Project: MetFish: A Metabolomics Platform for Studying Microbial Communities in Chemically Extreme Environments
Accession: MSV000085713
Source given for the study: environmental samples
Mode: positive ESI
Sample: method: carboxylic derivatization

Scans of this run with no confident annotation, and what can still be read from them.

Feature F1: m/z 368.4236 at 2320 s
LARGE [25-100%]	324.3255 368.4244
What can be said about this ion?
Tentative composition C25H54N+. Much of the strong signal is not assigned to this ion.

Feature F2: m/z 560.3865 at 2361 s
LARGE [25-100%]	86.0969 [C5H12N+] 322.1579
MEDIUM [5-25%]	84.0812 [C5H10N+] 131.0492 [C9H7O+] 132.0808 [C9H10N+] 147.0439 [C9H7O2+] 156.0806 [C11H10N+] 157.0889 160.0755 [C10H10NO+] 172.0757 [C11H10NO+] 188.0704 [C11H10NO2+] 220.0422 [C11H10NO2S+] 305.1315 [C16H21N2O2S+] 323.1609
Best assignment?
C32H54N3O3S+; most likely C32H53N3O3S as [M+H]+. No structure assigned. (p = 0.90).
Candidates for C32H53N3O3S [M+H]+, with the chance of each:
- CCCCCCCCCCCCCCCC(=O)NCCCCCNS(=O)(=O)c1cccc2c(NC)cccc12 (in silico), p=0.20
- none of these, p=0.80

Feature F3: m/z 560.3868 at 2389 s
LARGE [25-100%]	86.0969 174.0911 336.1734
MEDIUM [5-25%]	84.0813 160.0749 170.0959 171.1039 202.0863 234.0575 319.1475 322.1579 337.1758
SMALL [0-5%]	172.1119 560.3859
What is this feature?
C32H54N3O3S+; most likely C32H53N3O3S as [M+H]+. No structure assigned.

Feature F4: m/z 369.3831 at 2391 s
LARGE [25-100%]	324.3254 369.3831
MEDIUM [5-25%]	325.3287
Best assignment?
Ion formula C23H49N2O+; adduct and structure open.

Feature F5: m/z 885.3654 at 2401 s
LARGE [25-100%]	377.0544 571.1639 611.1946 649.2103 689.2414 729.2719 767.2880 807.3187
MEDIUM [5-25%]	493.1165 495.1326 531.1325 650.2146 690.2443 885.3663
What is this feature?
Tentative composition C53H59O8P2+. This scan alone may not settle the call.

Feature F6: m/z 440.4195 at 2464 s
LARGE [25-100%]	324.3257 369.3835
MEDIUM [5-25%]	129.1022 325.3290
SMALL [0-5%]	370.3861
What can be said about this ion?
Ranked ion formulas (unconfirmed): C26H54N3O2+ (score 0.81, explains 81%). The first would be C26H53N3O2 as [M+H]+. Under C26H54N3O2+: peaks explained: 369.3835 C23H49N2O+, 324.3257 C21H42NO+, 129.1022 C6H13N2O+. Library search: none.

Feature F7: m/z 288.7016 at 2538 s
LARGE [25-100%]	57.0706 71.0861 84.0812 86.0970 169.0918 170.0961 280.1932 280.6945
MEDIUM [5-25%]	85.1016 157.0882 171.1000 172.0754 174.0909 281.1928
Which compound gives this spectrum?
Low-mass fragments fit 86.0970 C5H12N+, 85.1016 C6H13+, 84.0812 C5H10N+, 71.0861 C5H11+. Often a marker: 86.0970 (leucine or isoleucine immonium), 84.0812 (lysine or pipecolate immonium); isomers are possible. Formula: undetermined. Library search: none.

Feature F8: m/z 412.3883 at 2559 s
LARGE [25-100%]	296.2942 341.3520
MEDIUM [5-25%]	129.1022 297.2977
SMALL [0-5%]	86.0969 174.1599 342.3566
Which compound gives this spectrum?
Tentative composition C24H50N3O2+.

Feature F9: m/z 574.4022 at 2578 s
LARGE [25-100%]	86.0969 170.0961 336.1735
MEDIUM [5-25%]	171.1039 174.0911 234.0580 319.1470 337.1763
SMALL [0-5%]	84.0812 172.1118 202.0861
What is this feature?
C33H56N3O3S+; most likely C33H55N3O3S as [M+H]+. No structure assigned.

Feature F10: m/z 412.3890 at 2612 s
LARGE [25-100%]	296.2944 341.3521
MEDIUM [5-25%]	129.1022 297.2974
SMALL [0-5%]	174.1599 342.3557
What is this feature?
Tentative composition C24H50N3O2+.

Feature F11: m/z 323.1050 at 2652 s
LARGE [25-100%]	84.0812 [C5H10N+] 220.9899
MEDIUM [5-25%]	86.0969 [C5H12N+] 221.9928 306.0782 323.1058 [C15H19N2O4S+ (precursor)]
Best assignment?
Tentative composition C15H19N2O4S+. (p = 0.71)

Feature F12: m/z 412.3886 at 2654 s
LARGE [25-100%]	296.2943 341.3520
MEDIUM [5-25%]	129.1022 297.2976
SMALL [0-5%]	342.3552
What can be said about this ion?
Tentative composition C24H50N3O2+.

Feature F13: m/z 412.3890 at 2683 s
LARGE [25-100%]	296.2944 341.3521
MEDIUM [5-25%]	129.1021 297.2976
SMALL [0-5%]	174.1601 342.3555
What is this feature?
Tentative composition C24H50N3O2+.

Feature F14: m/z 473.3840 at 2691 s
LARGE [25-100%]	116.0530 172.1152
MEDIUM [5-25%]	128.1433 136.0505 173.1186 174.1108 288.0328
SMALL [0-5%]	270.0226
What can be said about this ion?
Low-mass fragments fit 136.0505 C6H6N3O+, 128.1433 C8H18N+. Formula: undetermined. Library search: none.

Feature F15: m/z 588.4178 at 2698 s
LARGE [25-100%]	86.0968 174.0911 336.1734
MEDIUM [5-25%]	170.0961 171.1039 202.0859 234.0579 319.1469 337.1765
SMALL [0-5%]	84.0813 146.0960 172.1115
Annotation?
C34H58N3O3S+; most likely C34H57N3O3S as [M+H]+. No structure assigned.
